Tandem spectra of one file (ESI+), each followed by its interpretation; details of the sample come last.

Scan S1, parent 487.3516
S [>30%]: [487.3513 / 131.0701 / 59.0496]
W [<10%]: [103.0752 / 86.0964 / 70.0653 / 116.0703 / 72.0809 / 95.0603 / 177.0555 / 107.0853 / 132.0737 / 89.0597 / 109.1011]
[M+Na]+ of C27H48N2O4; probably 1,3-diaminopropane-CA, CC(CCC(=O)NCCCN)C1CCC2C3C(O)CC4CC(O)CCC4(C)C3CC(O)C12C or a near isomer. Another ion of the same compound would help confirm this. It comes off at 3.4 min.

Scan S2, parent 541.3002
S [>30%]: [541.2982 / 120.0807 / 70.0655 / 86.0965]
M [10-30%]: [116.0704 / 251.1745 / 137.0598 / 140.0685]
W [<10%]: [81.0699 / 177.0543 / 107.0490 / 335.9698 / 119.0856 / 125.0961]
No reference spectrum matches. No formula scored well. By mass alone: 120.0807 C8H10N+, 116.0704 C5H10NO2+, 86.0965 C5H12N+, 81.0699 C6H9+, 70.0655 C4H8N+. It comes off at 3.4 min.

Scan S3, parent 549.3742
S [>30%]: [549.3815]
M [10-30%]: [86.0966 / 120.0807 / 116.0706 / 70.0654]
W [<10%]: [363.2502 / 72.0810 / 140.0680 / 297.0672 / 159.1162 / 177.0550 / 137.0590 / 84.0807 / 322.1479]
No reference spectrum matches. Formula candidates: C27H53N2O9+ (score 0.17, explains 85%). By mass alone: 120.0807 C8H10N+, 116.0706 C5H10NO2+, 86.0966 C5H12N+, 72.0810 C4H10N+, 70.0654 C4H8N+. It comes off at 3.4 min.

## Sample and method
Source: Mus musculus
Mass spectrometer: Q Exactive
Sample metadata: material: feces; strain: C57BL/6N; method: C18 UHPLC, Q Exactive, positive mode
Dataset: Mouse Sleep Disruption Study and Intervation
